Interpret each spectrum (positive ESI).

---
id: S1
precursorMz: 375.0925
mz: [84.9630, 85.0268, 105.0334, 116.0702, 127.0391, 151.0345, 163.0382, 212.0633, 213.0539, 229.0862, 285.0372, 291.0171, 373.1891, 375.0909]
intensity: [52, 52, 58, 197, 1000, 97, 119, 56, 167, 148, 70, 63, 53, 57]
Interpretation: Ion formula probably C15H19O11+. A better scan would help confirm this. Estimated probability 0.81. It comes off at 0.7 min.

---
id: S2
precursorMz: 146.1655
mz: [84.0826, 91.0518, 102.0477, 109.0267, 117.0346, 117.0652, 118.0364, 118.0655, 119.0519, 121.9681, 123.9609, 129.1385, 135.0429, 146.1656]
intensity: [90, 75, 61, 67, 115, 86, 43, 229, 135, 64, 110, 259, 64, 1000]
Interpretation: Neutral losses: NH3 to 129.1385. Likely formula C7H19N3 ([M+H]+, ion C7H20N3+). It comes off at 1.2 min.

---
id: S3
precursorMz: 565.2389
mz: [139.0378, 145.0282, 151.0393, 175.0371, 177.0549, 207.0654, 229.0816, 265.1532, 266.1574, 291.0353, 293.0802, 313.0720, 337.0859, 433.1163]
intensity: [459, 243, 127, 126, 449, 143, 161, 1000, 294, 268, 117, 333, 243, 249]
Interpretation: Unassigned. It comes off at 1.8 min.

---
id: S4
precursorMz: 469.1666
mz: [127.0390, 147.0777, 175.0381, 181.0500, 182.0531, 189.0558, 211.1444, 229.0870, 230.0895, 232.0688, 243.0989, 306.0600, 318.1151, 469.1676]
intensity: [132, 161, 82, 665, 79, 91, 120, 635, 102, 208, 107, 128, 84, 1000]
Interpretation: By mass alone: 127.0390 C6H7O3+. It comes off at 1.8 min.

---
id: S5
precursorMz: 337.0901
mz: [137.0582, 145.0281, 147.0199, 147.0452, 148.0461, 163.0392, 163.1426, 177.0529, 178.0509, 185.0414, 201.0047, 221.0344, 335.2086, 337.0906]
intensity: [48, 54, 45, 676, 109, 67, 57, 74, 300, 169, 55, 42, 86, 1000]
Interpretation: Ion formula probably C14H18NaO8+. A better scan would help confirm this. It comes off at 1.8 min.

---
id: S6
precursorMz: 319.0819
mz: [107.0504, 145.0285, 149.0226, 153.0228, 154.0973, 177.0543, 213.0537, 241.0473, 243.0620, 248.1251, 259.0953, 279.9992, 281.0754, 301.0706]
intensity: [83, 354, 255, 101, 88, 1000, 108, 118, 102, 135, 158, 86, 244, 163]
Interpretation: Neutral losses: H2O to 301.0706. Fragments: 177.0543 C10H9O3+, 145.0285 C9H5O2+. Ion formula probably C16H15O7+. Estimated probability 0.83. It comes off at 1.9 min.

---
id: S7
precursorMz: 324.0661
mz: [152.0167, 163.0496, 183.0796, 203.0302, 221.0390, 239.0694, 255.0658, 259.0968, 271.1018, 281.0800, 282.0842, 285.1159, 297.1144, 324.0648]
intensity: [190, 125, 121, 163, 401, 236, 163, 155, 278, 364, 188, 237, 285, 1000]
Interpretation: No confident match or formula. It comes off at 2.0 min.

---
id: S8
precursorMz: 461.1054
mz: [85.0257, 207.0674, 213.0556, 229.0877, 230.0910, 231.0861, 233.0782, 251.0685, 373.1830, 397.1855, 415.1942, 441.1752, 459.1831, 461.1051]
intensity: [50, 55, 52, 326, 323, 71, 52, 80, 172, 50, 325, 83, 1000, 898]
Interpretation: Ion formula C20H22NaO11+; adduct and structure open. Another ion of the same compound would help confirm this. It comes off at 2.0 min.

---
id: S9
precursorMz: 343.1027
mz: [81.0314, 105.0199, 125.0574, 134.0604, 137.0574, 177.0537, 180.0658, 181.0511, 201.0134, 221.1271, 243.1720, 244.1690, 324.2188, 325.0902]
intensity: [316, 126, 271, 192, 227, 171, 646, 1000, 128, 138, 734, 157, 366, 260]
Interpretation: No confident match or formula. It comes off at 2.0 min.

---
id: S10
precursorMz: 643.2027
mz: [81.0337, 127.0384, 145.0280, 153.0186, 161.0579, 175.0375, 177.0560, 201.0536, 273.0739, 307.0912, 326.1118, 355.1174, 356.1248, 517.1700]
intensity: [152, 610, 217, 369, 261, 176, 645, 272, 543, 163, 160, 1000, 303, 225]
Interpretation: Assigned ions: 355.1174 C20H19O6+, 153.0186 C7H5O4+, 127.0384 C6H7O3+. Ion formula probably C32H35O14+. It comes off at 2.6 min.

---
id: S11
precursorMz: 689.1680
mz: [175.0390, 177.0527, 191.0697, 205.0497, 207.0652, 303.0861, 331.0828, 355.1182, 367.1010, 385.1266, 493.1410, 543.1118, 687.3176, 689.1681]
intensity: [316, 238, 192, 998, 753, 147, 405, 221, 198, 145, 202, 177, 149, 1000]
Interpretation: Neutral losses: C6H10O4 to 543.1118. Fragments: 207.0652 C11H11O4+, 205.0497 C11H9O4+, 175.0390 C10H7O3+. Ion formula probably C30H34NaO17+. Estimated probability 0.75. It comes off at 2.9 min.

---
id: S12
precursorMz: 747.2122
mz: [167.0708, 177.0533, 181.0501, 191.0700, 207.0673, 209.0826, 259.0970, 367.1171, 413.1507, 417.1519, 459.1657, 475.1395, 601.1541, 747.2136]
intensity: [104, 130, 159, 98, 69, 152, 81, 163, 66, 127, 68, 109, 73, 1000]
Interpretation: Neutral losses: C6H10O4 to 601.1541. Ion formula probably C33H40NaO18+. A better scan would help confirm this. Estimated probability 0.81. It comes off at 3.1 min.

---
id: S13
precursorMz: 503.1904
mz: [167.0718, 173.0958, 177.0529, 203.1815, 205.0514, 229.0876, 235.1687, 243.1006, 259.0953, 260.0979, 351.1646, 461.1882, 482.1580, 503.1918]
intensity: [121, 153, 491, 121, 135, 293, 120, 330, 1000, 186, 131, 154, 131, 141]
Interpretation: Ion formula probably C26H31O10+. A better scan would help confirm this. It comes off at 3.4 min.

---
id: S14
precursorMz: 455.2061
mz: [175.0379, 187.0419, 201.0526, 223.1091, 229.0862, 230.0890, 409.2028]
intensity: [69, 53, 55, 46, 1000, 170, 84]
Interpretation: Assigned ions: 409.2028 C25H29O5+, 229.0862 C14H13O3+, 175.0379 C10H7O3+. Ion formula probably C26H31O7+. Estimated probability 0.84. It comes off at 3.7 min.

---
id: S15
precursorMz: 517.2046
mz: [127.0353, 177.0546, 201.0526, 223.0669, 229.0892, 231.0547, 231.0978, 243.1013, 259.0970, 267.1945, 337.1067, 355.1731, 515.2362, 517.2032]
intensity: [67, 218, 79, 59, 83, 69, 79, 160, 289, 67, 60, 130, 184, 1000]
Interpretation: No confident match or formula. It comes off at 3.8 min.

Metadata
Organism or sample type: Citrus sinensis
Instrument: maXis 4G
Preparation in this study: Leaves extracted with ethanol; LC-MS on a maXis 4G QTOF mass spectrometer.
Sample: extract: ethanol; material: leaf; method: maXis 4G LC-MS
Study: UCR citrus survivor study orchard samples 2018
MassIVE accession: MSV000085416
